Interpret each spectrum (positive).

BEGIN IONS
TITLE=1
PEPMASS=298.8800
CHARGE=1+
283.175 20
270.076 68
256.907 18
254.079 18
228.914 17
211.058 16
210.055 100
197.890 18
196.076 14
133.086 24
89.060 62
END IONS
Formula: undetermined. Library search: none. Eluted at 0.6 min.

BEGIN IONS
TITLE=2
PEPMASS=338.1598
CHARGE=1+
338.159 54 precursor
326.765 6
315.886 10
294.169 42 C16H24NO4+ (loss of CO2)
277.163 12
276.160 93 C16H22NO3+ (loss of CH2O3)
258.148 8 C16H20NO2+ (loss of CH4O4)
206.117 26 C12H16NO2+ (loss of C5H8O4)
191.157 6
179.127 7
178.123 36 C11H16NO+ (loss of C6H8O5)
160.112 100 C11H14N+ (loss of C6H10O6)
119.969 6
117.055 13 C5H9O3+
110.924 6
89.023 9 C3H5O3+
70.062 6
END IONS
Ion C17H24NO6+, likely [M+H]+ of C17H23NO6; structure open. Eluted at 0.6 min.

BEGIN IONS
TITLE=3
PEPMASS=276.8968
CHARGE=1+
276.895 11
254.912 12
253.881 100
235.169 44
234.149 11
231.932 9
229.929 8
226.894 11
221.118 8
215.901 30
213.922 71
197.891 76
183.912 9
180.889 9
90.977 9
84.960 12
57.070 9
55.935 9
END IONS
Likely inorganic or metal-containing ion. Eluted at 0.8 min.

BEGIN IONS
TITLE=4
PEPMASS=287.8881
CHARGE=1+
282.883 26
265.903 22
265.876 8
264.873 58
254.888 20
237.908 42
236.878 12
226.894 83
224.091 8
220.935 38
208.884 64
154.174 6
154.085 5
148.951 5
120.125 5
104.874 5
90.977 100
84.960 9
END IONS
Likely inorganic or metal-containing ion. Eluted at 0.8 min.

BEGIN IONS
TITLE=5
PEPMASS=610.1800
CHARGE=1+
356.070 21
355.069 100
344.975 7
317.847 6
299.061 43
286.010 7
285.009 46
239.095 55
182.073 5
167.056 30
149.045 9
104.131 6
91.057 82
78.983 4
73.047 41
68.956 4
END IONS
Likely siloxane background ion. Eluted at 0.8 min.

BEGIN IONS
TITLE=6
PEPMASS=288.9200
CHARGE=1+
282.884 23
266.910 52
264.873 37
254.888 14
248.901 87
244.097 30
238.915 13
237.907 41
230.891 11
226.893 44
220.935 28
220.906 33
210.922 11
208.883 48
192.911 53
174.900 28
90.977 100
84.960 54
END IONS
Likely inorganic or metal-containing ion. Eluted at 0.8 min.

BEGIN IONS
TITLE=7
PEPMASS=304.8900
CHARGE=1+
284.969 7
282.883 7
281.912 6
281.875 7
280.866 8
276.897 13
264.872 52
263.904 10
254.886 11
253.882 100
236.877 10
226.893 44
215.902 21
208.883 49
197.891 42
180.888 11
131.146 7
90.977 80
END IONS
Likely inorganic or metal-containing ion. Eluted at 0.9 min.

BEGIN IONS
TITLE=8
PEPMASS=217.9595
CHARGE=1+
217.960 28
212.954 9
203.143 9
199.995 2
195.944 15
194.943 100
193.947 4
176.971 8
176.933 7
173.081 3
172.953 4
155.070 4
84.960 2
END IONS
Likely inorganic or metal-containing ion. Eluted at 0.9 min.

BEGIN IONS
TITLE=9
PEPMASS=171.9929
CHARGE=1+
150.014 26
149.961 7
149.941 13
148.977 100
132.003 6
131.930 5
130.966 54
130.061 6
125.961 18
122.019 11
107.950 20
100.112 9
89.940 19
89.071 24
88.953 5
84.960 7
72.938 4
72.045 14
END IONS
Likely inorganic or metal-containing ion. Eluted at 0.9 min.

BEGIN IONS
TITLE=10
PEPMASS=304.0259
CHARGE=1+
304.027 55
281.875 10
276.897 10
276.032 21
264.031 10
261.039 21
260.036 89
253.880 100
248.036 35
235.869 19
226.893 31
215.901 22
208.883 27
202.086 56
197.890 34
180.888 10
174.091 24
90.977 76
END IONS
Losses from the precursor: CO to 276.032, CO2 to 260.036. Formula: undetermined. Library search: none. Eluted at 0.9 min.

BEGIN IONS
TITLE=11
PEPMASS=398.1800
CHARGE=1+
322.163 8
290.138 10 C16H20NO4+ (loss of C3H8O4)
262.143 14 C15H20NO3+ (loss of C4H8O5)
244.096 34
224.128 13 C12H18NO3+ (loss of C7H10O5)
208.096 8 C11H14NO3+ (loss of C8H14O5)
193.105 6
192.102 100 C11H14NO2+
173.941 6
164.106 8 C10H14NO+
131.070 9 C6H11O3+
129.055 12 C6H9O3+
101.059 7 C5H9O2+
75.044 5 C3H7O2+
71.086 13 C5H11+
57.070 8 C4H9+
END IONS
Ion formula probably C19H28NO8+. Eluted at 1.3 min.

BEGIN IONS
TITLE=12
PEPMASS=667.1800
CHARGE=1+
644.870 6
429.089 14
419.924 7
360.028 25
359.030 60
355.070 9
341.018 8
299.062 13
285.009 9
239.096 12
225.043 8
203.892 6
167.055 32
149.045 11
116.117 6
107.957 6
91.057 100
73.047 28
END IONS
Likely siloxane background ion. Eluted at 1.4 min.

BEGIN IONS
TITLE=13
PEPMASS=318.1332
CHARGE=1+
318.134 100 precursor
294.865 8
290.102 71 C15H16NO5+ (loss of C2H4)
272.091 47 C15H14NO4+ (loss of C2H6O)
236.734 6
163.099 14 C10H13NO+•
148.159 7
133.018 7
53.028 6
END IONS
Ion C17H20NO5+, likely [M+H]+ of C17H19NO5; structure open. Eluted at 1.4 min.

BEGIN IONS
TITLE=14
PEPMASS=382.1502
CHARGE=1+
382.149 100 precursor
365.142 8
364.140 61 C18H22NO7+ (loss of H2O)
336.107 56 C16H18NO7+ (loss of C2H6O)
292.118 12 C15H18NO5+ (loss of C3H6O3)
274.106 7 C15H16NO4+ (loss of C3H8O4)
256.097 6 C15H14NO3+ (loss of C3H10O5)
230.118 6 C14H16NO2+ (loss of C4H8O6)
151.099 8 C9H13NO+•
138.055 7 C7H8NO2+
121.065 8 C8H9O+
90.977 32
74.005 4
52.922 4
END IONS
Ion C18H24NO8+, likely [M+H]+ of C18H23NO8; structure open. Eluted at 1.5 min.

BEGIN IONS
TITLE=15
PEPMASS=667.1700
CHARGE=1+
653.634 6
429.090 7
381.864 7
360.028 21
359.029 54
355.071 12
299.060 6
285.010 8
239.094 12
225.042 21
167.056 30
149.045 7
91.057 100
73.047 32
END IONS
Likely siloxane background ion. Eluted at 1.7 min.

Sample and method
Mass spectrometer: Q Exactive
Preparation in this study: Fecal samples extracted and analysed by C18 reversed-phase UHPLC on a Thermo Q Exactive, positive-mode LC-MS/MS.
Material: standard mix
Run type: standard
Study: ONR MouseStudy
